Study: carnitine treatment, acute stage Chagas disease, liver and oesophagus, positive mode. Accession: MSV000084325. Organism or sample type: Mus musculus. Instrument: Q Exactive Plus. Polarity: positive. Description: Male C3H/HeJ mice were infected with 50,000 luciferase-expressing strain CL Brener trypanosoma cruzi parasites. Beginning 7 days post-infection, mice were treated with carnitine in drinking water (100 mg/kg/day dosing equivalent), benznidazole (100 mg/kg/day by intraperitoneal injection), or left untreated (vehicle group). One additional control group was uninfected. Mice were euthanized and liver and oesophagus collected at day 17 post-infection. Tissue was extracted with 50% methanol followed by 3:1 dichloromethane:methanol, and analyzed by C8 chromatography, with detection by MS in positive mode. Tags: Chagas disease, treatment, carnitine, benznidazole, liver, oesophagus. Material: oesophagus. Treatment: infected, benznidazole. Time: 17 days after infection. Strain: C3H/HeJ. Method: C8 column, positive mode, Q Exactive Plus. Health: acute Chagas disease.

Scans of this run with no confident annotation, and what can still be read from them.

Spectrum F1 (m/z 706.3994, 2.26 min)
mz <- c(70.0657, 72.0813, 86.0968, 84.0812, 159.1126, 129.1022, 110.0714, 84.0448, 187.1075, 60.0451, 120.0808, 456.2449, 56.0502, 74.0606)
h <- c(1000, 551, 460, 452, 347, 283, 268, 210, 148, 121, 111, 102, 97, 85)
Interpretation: By mass alone: 120.0808 C8H10N+, 110.0714 C5H8N3+, 86.0968 C5H12N+, 84.0812 C5H10N+, 84.0448 C4H6NO+, 74.0606 C3H8NO+, 72.0813 C4H10N+, 70.0657 C4H8N+, 60.0451 C2H6NO+, 56.0502 C3H6N+. Possible markers: 110.0714 (histidine immonium), 86.0968 (leucine or isoleucine immonium), 84.0812 (lysine or pipecolate immonium).

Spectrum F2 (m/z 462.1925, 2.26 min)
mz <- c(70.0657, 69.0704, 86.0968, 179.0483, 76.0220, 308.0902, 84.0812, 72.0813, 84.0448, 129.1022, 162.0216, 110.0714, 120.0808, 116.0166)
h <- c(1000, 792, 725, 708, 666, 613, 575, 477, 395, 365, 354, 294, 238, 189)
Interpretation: By mass alone: 120.0808 C8H10N+, 110.0714 C5H8N3+, 86.0968 C5H12N+, 84.0812 C5H10N+, 84.0448 C4H6NO+, 72.0813 C4H10N+, 70.0657 C4H8N+, 69.0704 C5H9+. Possible markers: 120.0808 (phenylalanine immonium), 110.0714 (histidine immonium), 84.0812 (lysine or pipecolate immonium).

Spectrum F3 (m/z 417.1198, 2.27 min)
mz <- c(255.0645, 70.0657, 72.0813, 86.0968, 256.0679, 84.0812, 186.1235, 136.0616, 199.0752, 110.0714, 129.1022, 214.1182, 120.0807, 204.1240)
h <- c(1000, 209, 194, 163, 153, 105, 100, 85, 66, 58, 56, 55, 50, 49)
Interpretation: By mass alone: 110.0714 C5H8N3+, 86.0968 C5H12N+, 84.0812 C5H10N+, 72.0813 C4H10N+, 70.0657 C4H8N+. Possible markers: 86.0968 (leucine or isoleucine immonium), 70.0657 (proline immonium).

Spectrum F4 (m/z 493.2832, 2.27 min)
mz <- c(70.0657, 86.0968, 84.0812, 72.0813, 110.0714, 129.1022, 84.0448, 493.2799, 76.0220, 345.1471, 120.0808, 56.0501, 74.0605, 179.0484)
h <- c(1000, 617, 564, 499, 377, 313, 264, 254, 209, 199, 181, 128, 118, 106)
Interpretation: Ion formula probably C28H37N4O4+.
Peaks:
- 56.0501 = C3H6N+
- 70.0657 = C4H8N+
- 72.0813 = C4H10N+
- 74.0605 = C3H8NO+
- 84.0448 = C4H6NO+
- 84.0812 = C5H10N+
- 86.0968 = C5H12N+
- 110.0714 = C5H8N3+
- 120.0808 = C8H10N+
- 129.1022 = C6H13N2O+
- 345.1471 = C21H19N3O2+•
- 493.2799 = C28H37N4O4+ (precursor)
Chance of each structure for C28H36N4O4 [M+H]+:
- O=C1C2c3cc(ccc3OC2c2ccc(O)cc2)C2CC(O)=NCCCN1CCCCNCCCN2 (21%)
- other (79%)

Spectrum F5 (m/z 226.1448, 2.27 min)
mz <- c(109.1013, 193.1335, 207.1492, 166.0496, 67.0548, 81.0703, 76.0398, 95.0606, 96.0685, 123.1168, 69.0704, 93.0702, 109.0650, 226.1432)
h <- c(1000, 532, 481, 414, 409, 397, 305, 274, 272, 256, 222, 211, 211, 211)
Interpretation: Ion formula probably C12H20NO3+.
Peaks:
- 67.0548 = C5H7+
- 69.0704 = C5H9+
- 76.0398 = C2H6NO2+
- 81.0703 = C6H9+
- 93.0702 = C7H9+
- 109.0650 = C7H9O+
- 109.1013 = C8H13+
- 123.1168 = C9H15+
- 226.1432 = C12H20NO3+ (precursor)

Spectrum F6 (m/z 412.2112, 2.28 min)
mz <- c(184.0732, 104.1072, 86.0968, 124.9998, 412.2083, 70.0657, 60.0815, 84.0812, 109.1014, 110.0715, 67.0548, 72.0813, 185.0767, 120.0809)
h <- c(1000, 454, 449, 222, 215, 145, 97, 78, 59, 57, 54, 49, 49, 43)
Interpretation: A weak lead: LPC 9:1;O, C17H34NO8P, [M+H]+.
Peaks:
- 60.0815 = C3H10N+
- 67.0548 = C5H7+
- 70.0657 = C4H8N+
- 72.0813 = C4H10N+
- 84.0812 = C5H10N+
- 86.0968 = C5H12N+
- 104.1072 = C5H14NO+
- 109.1014 = C8H13+
- 120.0809 = C8H10N+
- 124.9998 = C2H6O4P+
- 184.0732 = C5H15NO4P+
- 412.2083 = C17H35NO8P+ (precursor)

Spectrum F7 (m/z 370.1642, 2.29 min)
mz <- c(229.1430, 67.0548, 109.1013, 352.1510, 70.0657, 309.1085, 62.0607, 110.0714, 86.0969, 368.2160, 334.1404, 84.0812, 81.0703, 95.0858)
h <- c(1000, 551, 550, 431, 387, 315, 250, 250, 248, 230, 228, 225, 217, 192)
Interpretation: A weak lead: LPE 9:1;O, C14H28NO8P, [M+H]+.
Peaks:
- 62.0607 = C2H8NO+
- 67.0548 = C5H7+
- 70.0657 = C4H8N+
- 81.0703 = C6H9+
- 84.0812 = C5H10N+
- 86.0969 = C5H12N+
- 95.0858 = C7H11+
- 109.1013 = C8H13+
- 229.1430 = C12H21O4+
- 334.1404 = C14H25NO6P+ (loss of 2 H2O)
- 352.1510 = C14H27NO7P+ (loss of H2O)

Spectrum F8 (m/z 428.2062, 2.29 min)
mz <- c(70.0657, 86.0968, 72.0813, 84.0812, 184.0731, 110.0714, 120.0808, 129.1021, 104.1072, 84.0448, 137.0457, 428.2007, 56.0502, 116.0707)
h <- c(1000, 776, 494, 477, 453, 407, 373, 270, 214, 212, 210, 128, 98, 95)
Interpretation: C17H35NO9P+; most likely C17H34NO9P as [M+H]+. No structure assigned.
Peaks:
- 56.0502 = C3H6N+
- 70.0657 = C4H8N+
- 72.0813 = C4H10N+
- 84.0448 = C4H6NO+
- 84.0812 = C5H10N+
- 86.0968 = C5H12N+
- 104.1072 = C5H14NO+
- 116.0707 = C5H10NO2+
- 120.0808 = C8H10N+
- 137.0457 = C4H9O5+
- 184.0731 = C5H15NO4P+
- 428.2007 = C17H35NO9P+ (precursor)

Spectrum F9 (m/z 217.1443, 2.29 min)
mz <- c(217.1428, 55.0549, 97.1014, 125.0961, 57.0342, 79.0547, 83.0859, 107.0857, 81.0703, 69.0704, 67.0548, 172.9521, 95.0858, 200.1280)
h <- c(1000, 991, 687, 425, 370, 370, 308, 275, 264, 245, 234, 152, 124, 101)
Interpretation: A weak lead: MG 8:0;O, C11H22O5, [M+H-H2O]+. A better scan would help confirm this.
Peaks:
- 55.0549 = C4H7+
- 57.0342 = C3H5O+
- 67.0548 = C5H7+
- 69.0704 = C5H9+
- 79.0547 = C6H7+
- 81.0703 = C6H9+
- 83.0859 = C6H11+
- 95.0858 = C7H11+
- 97.1014 = C7H13+
- 107.0857 = C8H11+
- 125.0961 = C8H13O+ (loss of C3H8O3)
- 217.1428 = C11H21O4+ (precursor)

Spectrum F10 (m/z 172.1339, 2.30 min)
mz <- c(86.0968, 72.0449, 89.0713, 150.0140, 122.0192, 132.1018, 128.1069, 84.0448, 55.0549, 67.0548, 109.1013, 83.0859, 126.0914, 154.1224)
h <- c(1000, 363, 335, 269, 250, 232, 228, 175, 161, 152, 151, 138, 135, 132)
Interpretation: Ion formula probably C9H18NO2+.
Peaks:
- 55.0549 = C4H7+
- 67.0548 = C5H7+
- 72.0449 = C3H6NO+
- 83.0859 = C6H11+ (loss of C3H7NO2)
- 84.0448 = C4H6NO+ (loss of C5H12O)
- 86.0968 = C5H12N+ (loss of C4H6O2)
- 109.1013 = C8H13+ (loss of CH5NO2)
- 126.0914 = C7H12NO+ (loss of C2H6O)
- 128.1069 = C7H14NO+ (loss of C2H4O)
- 132.1018 = C6H14NO2+ (loss of C3H4)
- 154.1224 = C9H16NO+ (loss of H2O)

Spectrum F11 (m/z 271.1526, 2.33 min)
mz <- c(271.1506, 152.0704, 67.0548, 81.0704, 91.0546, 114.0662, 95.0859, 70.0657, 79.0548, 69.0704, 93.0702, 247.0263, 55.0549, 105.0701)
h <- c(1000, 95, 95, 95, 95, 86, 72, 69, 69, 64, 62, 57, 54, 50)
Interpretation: By mass alone: 114.0662 C4H8N3O+, 105.0701 C8H9+, 95.0859 C7H11+, 93.0702 C7H9+, 91.0546 C7H7+, 81.0704 C6H9+, 79.0548 C6H7+, 70.0657 C4H8N+, 69.0704 C5H9+, 67.0548 C5H7+, 55.0549 C4H7+. Possible markers: 91.0546 (benzyl or tropylium), 70.0657 (proline immonium). Formula candidates: C8H24N4O4P+ (score 0.13, explains 91%).

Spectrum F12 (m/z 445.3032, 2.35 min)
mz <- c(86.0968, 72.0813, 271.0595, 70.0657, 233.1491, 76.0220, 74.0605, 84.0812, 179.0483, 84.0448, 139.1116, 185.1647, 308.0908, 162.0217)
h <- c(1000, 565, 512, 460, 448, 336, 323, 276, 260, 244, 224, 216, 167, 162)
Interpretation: C21H41N4O6+; most likely C21H40N4O6 as [M+H]+. No structure assigned. A better scan would help confirm this.
Peaks:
- 70.0657 = C4H8N+
- 72.0813 = C4H10N+
- 74.0605 = C3H8NO+
- 84.0448 = C4H6NO+
- 84.0812 = C5H10N+
- 86.0968 = C5H12N+
- 139.1116 = C9H15O+
- 185.1647 = C10H21N2O+
- 233.1491 = C10H21N2O4+

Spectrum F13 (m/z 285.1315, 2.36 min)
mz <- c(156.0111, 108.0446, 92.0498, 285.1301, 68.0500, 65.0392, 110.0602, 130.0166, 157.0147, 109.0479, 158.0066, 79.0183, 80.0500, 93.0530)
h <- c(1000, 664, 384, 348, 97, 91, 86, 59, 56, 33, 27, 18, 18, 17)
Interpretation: By mass alone: 108.0446 C6H6NO+, 92.0498 C6H6N+, 68.0500 C4H6N+, 65.0392 C5H5+.

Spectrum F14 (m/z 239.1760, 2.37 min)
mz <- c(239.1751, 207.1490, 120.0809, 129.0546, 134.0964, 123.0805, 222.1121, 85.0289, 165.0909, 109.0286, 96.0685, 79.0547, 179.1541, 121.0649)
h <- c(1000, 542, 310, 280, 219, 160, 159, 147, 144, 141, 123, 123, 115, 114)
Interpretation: Ion formula probably C13H23N2O2+. The call may need more than this one scan.
Peaks:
- 79.0547 = C6H7+
- 85.0289 = C4H5O2+
- 109.0286 = C6H5O2+
- 120.0809 = C8H10N+
- 121.0649 = C8H9O+
- 123.0805 = C8H11O+
- 134.0964 = C9H12N+
- 165.0909 = C10H13O2+ (loss of C3H10N2)
- 179.1541 = C11H19N2+ (loss of C2H4O2)
- 207.1490 = C12H19N2O+ (loss of CH4O)
- 239.1751 = C13H23N2O2+ (precursor)

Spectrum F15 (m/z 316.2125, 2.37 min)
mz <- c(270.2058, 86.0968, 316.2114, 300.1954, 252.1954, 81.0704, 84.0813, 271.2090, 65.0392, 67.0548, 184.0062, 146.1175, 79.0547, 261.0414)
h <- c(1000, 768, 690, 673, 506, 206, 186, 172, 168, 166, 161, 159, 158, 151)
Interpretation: C16H30NO5+; most likely C16H29NO5 as [M+H]+. No structure assigned.
Peaks:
- 65.0392 = C5H5+
- 67.0548 = C5H7+
- 79.0547 = C6H7+
- 81.0704 = C6H9+
- 84.0813 = C5H10N+
- 86.0968 = C5H12N+
- 146.1175 = C7H16NO2+
- 252.1954 = C15H26NO2+ (loss of CH2O2 + H2O)
- 270.2058 = C15H28NO3+ (loss of CH2O2)
- 316.2114 = C16H30NO5+ (precursor)

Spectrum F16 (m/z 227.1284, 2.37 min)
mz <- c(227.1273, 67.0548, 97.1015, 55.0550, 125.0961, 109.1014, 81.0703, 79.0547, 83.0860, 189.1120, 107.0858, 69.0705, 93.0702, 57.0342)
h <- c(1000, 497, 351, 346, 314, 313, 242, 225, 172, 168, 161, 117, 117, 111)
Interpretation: Precursor loses C6H10O4 to 81.0703. By mass alone: 109.1014 C8H13+, 107.0858 C8H11+, 97.1015 C7H13+, 93.0702 C7H9+, 83.0860 C6H11+, 81.0703 C6H9+, 79.0547 C6H7+, 69.0705 C5H9+, 67.0548 C5H7+, 57.0342 C3H5O+, 55.0550 C4H7+. Formula candidates: C13H15N4+ (score 0.09, explains 75%).

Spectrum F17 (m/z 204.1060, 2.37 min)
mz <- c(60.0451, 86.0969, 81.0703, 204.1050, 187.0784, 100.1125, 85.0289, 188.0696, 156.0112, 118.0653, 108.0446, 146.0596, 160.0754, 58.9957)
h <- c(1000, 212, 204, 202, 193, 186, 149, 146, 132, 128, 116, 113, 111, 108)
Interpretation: C9H18NO2S+; most likely C9H17NO2S as [M+H]+. No structure assigned. Likely class: Carboxylic acids and derivatives. A better scan would help confirm this.
Peaks:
- 58.9957 = C2H3S+
- 60.0451 = C2H6NO+
- 81.0703 = C6H9+
- 85.0289 = C4H5O2+
- 86.0969 = C5H12N+
- 100.1125 = C6H14N+
- 108.0446 = C6H6NO+ (loss of C3H12OS)
- 118.0653 = C8H8N+ (loss of CH10O2S)
- 187.0784 = C9H15O2S+ (loss of NH3)
- 204.1050 = C9H18NO2S+ (precursor)
Chance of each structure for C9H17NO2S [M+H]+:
- 2-pentyl-1,3-thiazolidine-4-carboxylic acid, CCCCCC1NC(C(=O)O)CS1 (30%)
- 2-pentan-2-yl-1,3-thiazolidine-4-carboxylic acid, CCCC(C)C1NC(C(=O)O)CS1 (5%)
- other (65%)

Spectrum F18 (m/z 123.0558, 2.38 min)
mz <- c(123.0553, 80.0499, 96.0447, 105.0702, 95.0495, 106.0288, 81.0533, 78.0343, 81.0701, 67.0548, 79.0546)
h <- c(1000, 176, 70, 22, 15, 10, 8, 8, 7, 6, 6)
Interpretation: [M+H]+ of C6H6N2O, probably Nicotinamide, NC(=O)c1cccnc1. Likely class: Pyridines and derivatives.
Peaks:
- 78.0343 = C5H4N+ (loss of CH3NO)
- 80.0499 = C5H6N+ (loss of HNCO)
- 96.0447 = C5H6NO+ (loss of HCN)
- 106.0288 = C6H4NO+ (loss of NH3)
- 123.0553 = C6H7N2O+ (precursor)
Chance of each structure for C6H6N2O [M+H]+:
- Nicotinamide, NC(=O)c1cccnc1 (87%)
- Isonicotinamide, NC(=O)c1ccncc1 (5%)
- other (8%)

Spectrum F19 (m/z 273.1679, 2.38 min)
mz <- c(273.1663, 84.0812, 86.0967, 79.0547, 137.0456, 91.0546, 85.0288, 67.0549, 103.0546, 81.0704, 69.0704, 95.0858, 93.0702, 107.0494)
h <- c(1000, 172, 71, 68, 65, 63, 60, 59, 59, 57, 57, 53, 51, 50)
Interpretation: By mass alone: 103.0546 C8H7+, 95.0858 C7H11+, 93.0702 C7H9+, 91.0546 C7H7+, 86.0967 C5H12N+, 84.0812 C5H10N+, 81.0704 C6H9+, 79.0547 C6H7+, 69.0704 C5H9+, 67.0549 C5H7+. Possible markers: 91.0546 (benzyl or tropylium), 86.0967 (leucine or isoleucine immonium), 84.0812 (lysine or pipecolate immonium).

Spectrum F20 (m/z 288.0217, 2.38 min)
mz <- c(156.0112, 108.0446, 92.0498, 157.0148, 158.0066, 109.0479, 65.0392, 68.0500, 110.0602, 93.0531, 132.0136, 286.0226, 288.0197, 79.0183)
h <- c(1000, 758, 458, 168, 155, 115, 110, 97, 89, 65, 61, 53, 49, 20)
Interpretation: Tentatively Cc1onc(NS(=O)(=O)c2ccc(N)cc2)c1Cl (C10H10ClN3O3S, [M+H]+). A better scan would help confirm this.
Peaks:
- 65.0392 = C5H5+
- 68.0500 = C4H6N+
- 92.0498 = C6H6N+
- 108.0446 = C6H6NO+
- 110.0602 = C6H8NO+
- 156.0112 = C6H6NO2S+
- 288.0197 = C10H11ClN3O3S+ (precursor)
Chance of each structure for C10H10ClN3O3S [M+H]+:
- Cc1onc(NS(=O)(=O)c2ccc(N)cc2)c1Cl (53%)
- other (47%)

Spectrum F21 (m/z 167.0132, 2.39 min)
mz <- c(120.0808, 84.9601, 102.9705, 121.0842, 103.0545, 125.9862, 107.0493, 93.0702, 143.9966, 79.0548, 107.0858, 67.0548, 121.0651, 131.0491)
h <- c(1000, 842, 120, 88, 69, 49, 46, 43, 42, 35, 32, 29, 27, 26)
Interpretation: Likely calcium adduct ion: CaC5H7N2O2+. A better scan would help confirm this.

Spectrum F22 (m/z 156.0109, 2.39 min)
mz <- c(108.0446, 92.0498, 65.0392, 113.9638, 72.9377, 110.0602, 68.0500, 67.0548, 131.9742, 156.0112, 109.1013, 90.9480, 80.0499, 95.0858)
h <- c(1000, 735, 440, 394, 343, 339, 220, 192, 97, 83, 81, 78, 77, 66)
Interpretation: C6H6NO2S+; most likely C6H5NO2S as [M+H]+. No structure assigned.
Peaks:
- 65.0392 = C5H5+ (loss of CHNO2S)
- 68.0500 = C4H6N+ (loss of C2O2S)
- 80.0499 = C5H6N+ (loss of CO2S)
- 92.0498 = C6H6N+ (loss of O2S)
- 108.0446 = C6H6NO+ (loss of OS)
- 113.9638 = C3NO2S+ (loss of C3H6)
- 156.0112 = C6H6NO2S+ (precursor)

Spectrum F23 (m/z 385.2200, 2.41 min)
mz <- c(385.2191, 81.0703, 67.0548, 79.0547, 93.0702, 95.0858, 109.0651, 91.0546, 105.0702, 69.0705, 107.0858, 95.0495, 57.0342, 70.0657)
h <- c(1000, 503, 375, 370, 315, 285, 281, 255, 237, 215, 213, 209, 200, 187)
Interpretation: By mass alone: 109.0651 C7H9O+, 107.0858 C8H11+, 105.0702 C8H9+, 95.0858 C7H11+, 95.0495 C6H7O+, 93.0702 C7H9+, 91.0546 C7H7+, 81.0703 C6H9+, 79.0547 C6H7+, 70.0657 C4H8N+, 69.0705 C5H9+, 67.0548 C5H7+, 57.0342 C3H5O+. Possible markers: 91.0546 (benzyl or tropylium), 70.0657 (proline immonium).

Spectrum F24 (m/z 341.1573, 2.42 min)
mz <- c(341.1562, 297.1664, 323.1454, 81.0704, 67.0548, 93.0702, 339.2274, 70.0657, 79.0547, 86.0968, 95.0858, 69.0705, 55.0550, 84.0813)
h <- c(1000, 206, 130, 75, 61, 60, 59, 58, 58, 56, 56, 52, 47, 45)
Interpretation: By mass alone: 95.0858 C7H11+, 93.0702 C7H9+, 86.0968 C5H12N+, 84.0813 C5H10N+, 81.0704 C6H9+, 79.0547 C6H7+, 70.0657 C4H8N+, 69.0705 C5H9+, 67.0548 C5H7+, 55.0550 C4H7+. Possible markers: 84.0813 (lysine or pipecolate immonium), 70.0657 (proline immonium).

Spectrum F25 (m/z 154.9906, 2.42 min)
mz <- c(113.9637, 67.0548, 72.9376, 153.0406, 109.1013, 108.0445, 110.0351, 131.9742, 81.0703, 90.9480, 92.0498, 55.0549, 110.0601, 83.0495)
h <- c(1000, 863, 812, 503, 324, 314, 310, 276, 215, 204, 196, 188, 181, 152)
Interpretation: Likely iron adduct ion: FeC4H7N2O+.

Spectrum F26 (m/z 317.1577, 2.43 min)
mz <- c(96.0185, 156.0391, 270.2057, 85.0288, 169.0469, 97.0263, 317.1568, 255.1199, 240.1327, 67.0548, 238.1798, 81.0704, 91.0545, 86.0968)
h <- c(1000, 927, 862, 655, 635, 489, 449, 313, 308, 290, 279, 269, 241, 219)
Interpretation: By mass alone: 91.0545 C7H7+, 86.0968 C5H12N+, 85.0288 C4H5O2+, 81.0704 C6H9+, 67.0548 C5H7+. Possible markers: 91.0545 (benzyl or tropylium), 86.0968 (leucine or isoleucine immonium).

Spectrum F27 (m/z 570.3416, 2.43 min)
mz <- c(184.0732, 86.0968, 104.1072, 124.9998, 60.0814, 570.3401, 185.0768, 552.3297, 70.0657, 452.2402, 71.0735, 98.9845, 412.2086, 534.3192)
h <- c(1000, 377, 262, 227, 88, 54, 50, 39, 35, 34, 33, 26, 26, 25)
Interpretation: A weak lead: LPC 18:1;O3, C26H52NO10P, [M+H]+.
Peaks:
- 60.0814 = C3H10N+
- 86.0968 = C5H12N+
- 104.1072 = C5H14NO+
- 124.9998 = C2H6O4P+
- 184.0732 = C5H15NO4P+
- 570.3401 = C26H53NO10P+ (precursor)

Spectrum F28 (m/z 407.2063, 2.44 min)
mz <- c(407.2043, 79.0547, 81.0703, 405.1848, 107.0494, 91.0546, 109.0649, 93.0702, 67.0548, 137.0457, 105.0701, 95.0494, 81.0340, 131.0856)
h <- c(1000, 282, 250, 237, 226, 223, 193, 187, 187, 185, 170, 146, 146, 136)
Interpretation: By mass alone: 131.0856 C10H11+, 107.0494 C7H7O+, 105.0701 C8H9+, 95.0494 C6H7O+, 93.0702 C7H9+, 91.0546 C7H7+, 81.0703 C6H9+, 81.0340 C5H5O+, 79.0547 C6H7+, 67.0548 C5H7+. Possible markers: 91.0546 (benzyl or tropylium).

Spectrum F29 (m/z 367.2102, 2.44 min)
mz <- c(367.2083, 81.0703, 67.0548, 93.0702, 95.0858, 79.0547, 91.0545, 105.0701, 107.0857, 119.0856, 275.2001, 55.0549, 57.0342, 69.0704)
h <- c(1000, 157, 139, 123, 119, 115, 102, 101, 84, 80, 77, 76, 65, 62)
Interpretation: C18H32NaO6+; most likely C18H32O6 as [M+Na]+. No structure assigned.
Peaks:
- 55.0549 = C4H7+
- 57.0342 = C3H5O+
- 67.0548 = C5H7+
- 69.0704 = C5H9+
- 79.0547 = C6H7+
- 81.0703 = C6H9+
- 91.0545 = C7H7+
- 93.0702 = C7H9+
- 95.0858 = C7H11+
- 105.0701 = C8H9+
- 107.0857 = C8H11+
- 119.0856 = C9H11+
- 367.2083 = C18H32NaO6+ (precursor)
